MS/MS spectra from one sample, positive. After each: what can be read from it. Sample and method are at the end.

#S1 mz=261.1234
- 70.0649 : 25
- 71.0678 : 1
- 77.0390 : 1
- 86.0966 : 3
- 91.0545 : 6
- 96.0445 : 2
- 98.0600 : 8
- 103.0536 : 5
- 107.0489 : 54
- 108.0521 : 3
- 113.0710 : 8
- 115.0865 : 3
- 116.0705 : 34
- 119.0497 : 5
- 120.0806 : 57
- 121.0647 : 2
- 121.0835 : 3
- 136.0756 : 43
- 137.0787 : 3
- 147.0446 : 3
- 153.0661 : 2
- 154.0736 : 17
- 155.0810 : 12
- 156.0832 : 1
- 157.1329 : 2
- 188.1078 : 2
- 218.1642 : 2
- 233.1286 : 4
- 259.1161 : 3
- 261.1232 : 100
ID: [M+H]+ of C14H16N2O3; probably cyclo(tyrosyl-prolyl), O=C1NC(Cc2ccc(O)cc2)C(=O)N2CCCC12 or a near isomer. Likely class: Carboxylic acids and derivatives. (p = 0.87). RT = 1.3 min.
Structure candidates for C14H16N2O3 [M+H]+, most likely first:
- 87% cyclo(tyrosyl-prolyl), O=C1NC(Cc2ccc(O)cc2)C(=O)N2CCCC12
- 5% O=C1NC2CCCN(C2=O)C1Cc1ccc(O)cc1
- 8% other
Peak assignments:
- 233.1286 C13H17N2O2+
- 155.0810 C7H11N2O2+
- 154.0736 C7H10N2O2+•
- 147.0446 C9H7O2+
- 136.0756 C8H10NO+
- 119.0497 C8H7O+
- 116.0705 C5H10NO2+
- 115.0865 C5H11N2O+
- 113.0710 C5H9N2O+
- 107.0489 C7H7O+
- 103.0536 C8H7+
- 98.0600 C5H8NO+
- 91.0545 C7H7+
- 86.0966 C5H12N+
- 70.0649 C4H8N+

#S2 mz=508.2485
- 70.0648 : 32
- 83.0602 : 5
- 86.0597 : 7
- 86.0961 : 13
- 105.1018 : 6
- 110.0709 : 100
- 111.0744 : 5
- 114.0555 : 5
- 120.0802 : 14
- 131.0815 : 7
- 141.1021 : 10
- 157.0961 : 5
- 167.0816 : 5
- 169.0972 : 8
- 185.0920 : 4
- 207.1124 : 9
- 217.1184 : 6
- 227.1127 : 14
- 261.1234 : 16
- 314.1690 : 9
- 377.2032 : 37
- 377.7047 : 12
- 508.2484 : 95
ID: C22H34N7O7+; most likely C22H33N7O7 as [M+H]+. No structure assigned. This scan alone may not settle the call. (p = 0.76). RT = 1.9 min.
Structure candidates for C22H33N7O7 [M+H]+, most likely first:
- 15% CCC(C)C(NC(=O)CNC(=O)C1CCC(=O)N1)C(=O)NC(Cc1cnc[nH]1)C(=O)NC(C)C(=O)O (in silico)
- 85% other
Peak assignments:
- 508.2484 precursor
- 377.2032 C15H29N4O7+
- 261.1234 C14H17N2O3+
- 207.1124 C11H15N2O2+
- 185.0920 C8H13N2O3+
- 169.0972 C8H13N2O2+
- 167.0816 C8H11N2O2+
- 157.0961 C7H13N2O2+
- 141.1021 C7H13N2O+
- 131.0815 C5H11N2O2+
- 114.0555 C5H8NO2+
- 110.0709 C5H8N3+
- 105.1018 C4H13N2O+
- 86.0961 C5H12N+
- 86.0597 C4H8NO+
- 83.0602 C4H7N2+
- 70.0648 C4H8N+

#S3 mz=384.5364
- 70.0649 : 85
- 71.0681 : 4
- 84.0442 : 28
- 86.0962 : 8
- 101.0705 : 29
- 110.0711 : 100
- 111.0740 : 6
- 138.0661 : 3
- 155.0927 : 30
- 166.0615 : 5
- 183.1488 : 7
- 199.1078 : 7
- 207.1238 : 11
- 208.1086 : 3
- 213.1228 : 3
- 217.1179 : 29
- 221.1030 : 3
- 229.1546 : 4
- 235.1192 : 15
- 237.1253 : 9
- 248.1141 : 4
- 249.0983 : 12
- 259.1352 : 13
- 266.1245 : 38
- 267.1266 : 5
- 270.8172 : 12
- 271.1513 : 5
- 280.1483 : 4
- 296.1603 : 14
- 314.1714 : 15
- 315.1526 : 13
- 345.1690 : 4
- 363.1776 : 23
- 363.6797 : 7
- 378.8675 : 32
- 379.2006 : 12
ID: By mass alone: 110.0711 C5H8N3+, 101.0705 C4H9N2O+, 86.0962 C5H12N+, 84.0442 C4H6NO+, 70.0649 C4H8N+. Often a marker: 110.0711 (histidine immonium), 84.0442 (glutamate or glutamine fragment), 70.0649 (proline immonium); isomers are possible. Formula: undetermined. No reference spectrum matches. RT = 1.1 min

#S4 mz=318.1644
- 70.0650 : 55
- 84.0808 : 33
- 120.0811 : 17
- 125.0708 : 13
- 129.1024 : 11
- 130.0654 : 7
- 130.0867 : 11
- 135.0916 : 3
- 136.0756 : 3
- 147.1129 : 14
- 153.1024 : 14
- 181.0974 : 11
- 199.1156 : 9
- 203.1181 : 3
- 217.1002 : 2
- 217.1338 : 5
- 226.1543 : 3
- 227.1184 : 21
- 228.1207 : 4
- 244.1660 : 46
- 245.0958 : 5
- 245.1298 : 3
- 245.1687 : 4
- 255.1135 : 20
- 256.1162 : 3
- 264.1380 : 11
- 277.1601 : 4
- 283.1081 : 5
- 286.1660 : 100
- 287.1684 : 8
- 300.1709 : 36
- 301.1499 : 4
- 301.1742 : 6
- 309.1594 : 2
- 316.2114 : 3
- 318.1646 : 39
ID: By mass alone: 153.1024 C8H13N2O+, 147.1129 C6H15N2O2+, 130.0867 C6H12NO2+, 130.0654 C9H8N+, 129.1024 C6H13N2O+, 125.0708 C6H9N2O+, 84.0808 C5H10N+, 70.0650 C4H8N+. Often a marker: 84.0808 (lysine or pipecolate immonium), 70.0650 (proline immonium); isomers are possible. Formula: undetermined. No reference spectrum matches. RT = 1.1 min

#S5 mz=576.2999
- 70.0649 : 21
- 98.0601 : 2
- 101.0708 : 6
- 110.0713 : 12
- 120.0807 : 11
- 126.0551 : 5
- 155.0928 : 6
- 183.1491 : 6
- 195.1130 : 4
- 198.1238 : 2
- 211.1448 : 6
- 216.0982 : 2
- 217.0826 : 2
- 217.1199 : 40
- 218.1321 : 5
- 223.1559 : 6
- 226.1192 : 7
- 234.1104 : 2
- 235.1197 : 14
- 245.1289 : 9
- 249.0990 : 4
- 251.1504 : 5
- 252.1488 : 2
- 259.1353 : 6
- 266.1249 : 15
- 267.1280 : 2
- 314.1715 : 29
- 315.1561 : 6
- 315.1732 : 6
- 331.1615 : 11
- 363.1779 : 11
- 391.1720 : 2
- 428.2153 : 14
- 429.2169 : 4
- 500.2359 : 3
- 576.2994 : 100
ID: Ion formula probably C23H42N7O10+. The call may need more than this one scan. (p = 0.72). RT = 1.1 min.
Peak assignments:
- 576.2994 precursor
- 391.1720 C16H27N2O9+
- 331.1615 C13H23N4O6+
- 315.1561 C15H19N6O2+
- 266.1249 C11H16N5O3+
- 252.1488 C16H18N3+
- 251.1504 C12H19N4O2+
- 245.1289 C14H17N2O2+
- 235.1197 C13H17NO3+•
- 217.1199 C10H13N6+
- 198.1238 C9H16N3O2+
- 195.1130 C10H15N2O2+
- 155.0928 C6H11N4O+
- 126.0551 C6H8NO2+
- 110.0713 C5H8N3+
- 101.0708 C4H9N2O+
- 98.0601 C5H8NO+
- 70.0649 C4H8N+

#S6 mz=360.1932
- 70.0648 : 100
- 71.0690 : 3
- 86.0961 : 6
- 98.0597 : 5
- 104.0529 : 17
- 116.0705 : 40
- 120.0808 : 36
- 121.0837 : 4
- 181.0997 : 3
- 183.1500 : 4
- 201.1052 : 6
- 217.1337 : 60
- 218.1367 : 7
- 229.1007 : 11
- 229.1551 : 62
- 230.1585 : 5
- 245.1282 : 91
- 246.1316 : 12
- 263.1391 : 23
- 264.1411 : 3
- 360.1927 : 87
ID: C16H30N3O4S+; most likely C16H29N3O4S as [M+H]+. No structure assigned. (p = 0.77). RT = 1.5 min.
Structure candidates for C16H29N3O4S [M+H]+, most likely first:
- 19% Met-Pro-Ile, CCC(C)C(NC(=O)C1CCCN1C(=O)C(N)CCSC)C(=O)O
- 8% Met-Pro-Leu, CSCCC(N)C(=O)N1CCCC1C(=O)NC(CC(C)C)C(=O)O
- 7% Met-Ile-Pro, CCC(C)C(NC(=O)C(N)CCSC)C(=O)N1CCCC1C(=O)O
- 3% Met-Leu-Pro, CSCCC(N)C(=O)NC(CC(C)C)C(=O)N1CCCC1C(=O)O
- 63% other
Peak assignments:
- 360.1927 precursor
- 263.1391 C14H19N2O3+
- 245.1282 C14H17N2O2+
- 229.1007 C10H17N2O2S+
- 217.1337 C13H17N2O+
- 201.1052 C9H17N2OS+
- 116.0705 C5H10NO2+
- 104.0529 C4H10NS+
- 98.0597 C5H8NO+
- 86.0961 C5H12N+
- 70.0648 C4H8N+

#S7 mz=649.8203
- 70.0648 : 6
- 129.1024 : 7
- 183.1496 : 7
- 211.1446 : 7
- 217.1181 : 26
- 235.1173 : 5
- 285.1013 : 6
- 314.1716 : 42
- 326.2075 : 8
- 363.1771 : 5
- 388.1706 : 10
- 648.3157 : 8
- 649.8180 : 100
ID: By mass alone: 129.1024 C6H13N2O+, 70.0648 C4H8N+. Formula: undetermined. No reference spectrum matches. RT = 1.7 min

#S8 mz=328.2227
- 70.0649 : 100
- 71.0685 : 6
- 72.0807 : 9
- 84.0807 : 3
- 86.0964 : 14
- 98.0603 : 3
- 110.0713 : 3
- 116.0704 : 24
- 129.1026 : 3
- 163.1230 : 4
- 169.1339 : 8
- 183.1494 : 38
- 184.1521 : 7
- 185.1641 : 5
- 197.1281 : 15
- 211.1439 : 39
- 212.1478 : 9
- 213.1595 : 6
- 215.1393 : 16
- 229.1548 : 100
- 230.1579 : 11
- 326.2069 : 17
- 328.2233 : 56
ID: [M+H]+ of C16H29N3O4; a weak lead is Diprotin B, CC(C)CC(NC(=O)C1CCCN1C(=O)C(N)C(C)C)C(=O)O or something close to it. (p = 0.52). RT = 1.3 min.
Structure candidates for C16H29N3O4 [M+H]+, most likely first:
- 30% Diprotin B, CC(C)CC(NC(=O)C1CCCN1C(=O)C(N)C(C)C)C(=O)O
- 11% CCC(C)C(NC(=O)C1CCCN1C(=O)C(N)C(C)C)C(=O)O
- 59% other
Peak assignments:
- 328.2233 precursor
- 215.1393 C10H19N2O3+
- 213.1595 C11H21N2O2+
- 211.1439 C11H19N2O2+
- 197.1281 C10H17N2O2+
- 185.1641 C10H21N2O+
- 169.1339 C9H17N2O+
- 116.0704 C5H10NO2+
- 86.0964 C5H12N+
- 72.0807 C4H10N+
- 70.0649 C4H8N+

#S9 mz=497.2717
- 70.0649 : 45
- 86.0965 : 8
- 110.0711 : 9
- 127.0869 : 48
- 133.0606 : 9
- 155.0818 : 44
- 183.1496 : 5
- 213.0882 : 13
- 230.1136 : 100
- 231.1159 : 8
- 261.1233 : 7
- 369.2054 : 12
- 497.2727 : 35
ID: [M+H]+ of C22H36N6O7; a weak lead is CCC(C)C(NC(=O)C1CCCN1C(=O)CN)C(=O)N1CCCC1C(=O)NC(CC(N)=O)C(=O)O or something close to it. (p = 0.52). RT = 1.6 min.
Structure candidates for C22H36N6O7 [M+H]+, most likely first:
- 20% CCC(C)C(NC(=O)C1CCCN1C(=O)CN)C(=O)N1CCCC1C(=O)NC(CC(N)=O)C(=O)O
- 6% CC(C)CC(NC(=O)C1CCCN1C(=O)CN)C(=O)N1CCCC1C(=O)NC(CC(N)=O)C(=O)O (in silico)
- 74% other
Peak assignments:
- 497.2727 precursor
- 369.2054 C21H27N3O3+•
- 261.1233 C14H17N2O3+
- 230.1136 C9H16N3O4+
- 213.0882 C10H9N6+
- 155.0818 C7H11N2O2+
- 133.0606 C4H9N2O3+
- 127.0869 C6H11N2O+
- 110.0711 C5H8N3+
- 86.0965 C5H12N+
- 70.0649 C4H8N+

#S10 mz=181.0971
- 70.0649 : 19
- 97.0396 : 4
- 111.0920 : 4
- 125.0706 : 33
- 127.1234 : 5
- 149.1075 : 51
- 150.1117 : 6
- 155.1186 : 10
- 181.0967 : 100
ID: Composition C9H13N2O2+; not identified further. May be an in-source fragment. RT = 1.7 min

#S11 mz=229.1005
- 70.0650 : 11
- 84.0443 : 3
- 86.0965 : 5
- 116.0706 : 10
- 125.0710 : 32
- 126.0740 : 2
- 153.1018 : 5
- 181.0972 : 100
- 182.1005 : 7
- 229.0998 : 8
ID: [M+H]+ of C10H16N2O2S; a weak lead is cyclo(methionylpropyl), CSCCC1NC(=O)C2CCCN2C1=O or something close to it. (p = 0.60). RT = 1.3 min.
Structure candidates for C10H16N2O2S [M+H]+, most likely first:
- 60% cyclo(methionylpropyl), CSCCC1NC(=O)C2CCCN2C1=O
- 40% other
Peak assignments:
- 229.0998 precursor
- 181.0972 C9H13N2O2+
- 153.1018 C8H13N2O+
- 125.0710 C6H9N2O+
- 116.0706 C5H10NO2+
- 86.0965 C5H12N+
- 70.0650 C4H8N+

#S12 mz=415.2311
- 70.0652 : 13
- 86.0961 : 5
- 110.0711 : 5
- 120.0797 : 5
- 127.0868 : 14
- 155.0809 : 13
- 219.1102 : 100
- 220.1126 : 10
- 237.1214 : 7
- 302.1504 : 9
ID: Ion formula probably C20H32N4NaO4+. (p = 0.80). RT = 1.8 min.
Peak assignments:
- 237.1214 C10H18N2NaO3+
- 219.1102 C10H16N2NaO2+
- 155.0809 C7H11N2O2+
- 127.0868 C6H11N2O+
- 110.0711 C5H8N3+
- 86.0961 C5H12N+
- 70.0652 C4H8N+

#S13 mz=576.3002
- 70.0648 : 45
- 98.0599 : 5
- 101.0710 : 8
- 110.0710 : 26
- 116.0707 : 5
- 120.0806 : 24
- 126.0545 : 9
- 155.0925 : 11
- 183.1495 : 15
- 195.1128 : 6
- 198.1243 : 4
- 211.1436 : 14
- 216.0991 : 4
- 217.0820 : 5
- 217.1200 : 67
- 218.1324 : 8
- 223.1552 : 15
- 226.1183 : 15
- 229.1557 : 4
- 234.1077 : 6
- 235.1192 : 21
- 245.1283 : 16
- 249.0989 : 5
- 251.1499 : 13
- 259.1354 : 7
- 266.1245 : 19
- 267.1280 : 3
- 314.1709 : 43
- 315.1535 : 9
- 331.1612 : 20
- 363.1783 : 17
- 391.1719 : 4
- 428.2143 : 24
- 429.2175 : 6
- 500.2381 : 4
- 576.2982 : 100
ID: By mass alone: 155.0925 C6H11N4O+, 116.0707 C5H10NO2+, 110.0710 C5H8N3+, 101.0710 C4H9N2O+, 98.0599 C5H8NO+, 70.0648 C4H8N+. Often a marker: 110.0710 (histidine immonium), 70.0648 (proline immonium); isomers are possible. Formula: undetermined. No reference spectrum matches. RT = 1.6 min

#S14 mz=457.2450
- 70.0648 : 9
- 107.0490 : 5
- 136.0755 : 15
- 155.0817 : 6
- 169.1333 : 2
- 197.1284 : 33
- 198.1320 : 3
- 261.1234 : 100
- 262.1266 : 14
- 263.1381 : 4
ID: [M+H]+ of C24H32N4O5; a weak lead is Mabetailiamide, CC(C)C1NC(=O)C2CCCN2C(=O)C(Cc2ccc(O)cc2)NC(=O)C2CCCN2C1=O or something close to it. Likely class: Carboxylic acids and derivatives. (p = 0.60). RT = 1.9 min.
Structure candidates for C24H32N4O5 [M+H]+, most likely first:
- 60% Mabetailiamide, CC(C)C1NC(=O)C2CCCN2C(=O)C(Cc2ccc(O)cc2)NC(=O)C2CCCN2C1=O
- 40% other
Peak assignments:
- 263.1381 C14H19N2O3+
- 261.1234 C14H17N2O3+
- 197.1284 C10H17N2O2+
- 155.0817 C7H11N2O2+
- 136.0755 C8H10NO+
- 107.0490 C7H7O+
- 70.0648 C4H8N+

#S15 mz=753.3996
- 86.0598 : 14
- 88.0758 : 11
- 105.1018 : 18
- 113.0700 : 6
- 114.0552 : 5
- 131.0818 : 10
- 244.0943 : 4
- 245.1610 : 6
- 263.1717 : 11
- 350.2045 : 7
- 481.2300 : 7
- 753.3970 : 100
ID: By mass alone: 114.0552 C5H8NO2+, 113.0700 C5H9N2O+, 105.1018 C4H13N2O+, 88.0758 C4H10NO+, 86.0598 C4H8NO+. Formula: undetermined. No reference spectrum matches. RT = 1.8 min

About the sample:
Sample origin: Burkholderia
Mass spectrometer: impact
Sample metadata: extract: solid-phase extraction; medium: LB; strain: Burkholderia cenocepacia K56-2; time: 48 h
Study: Burkholderia trimethoprim LB
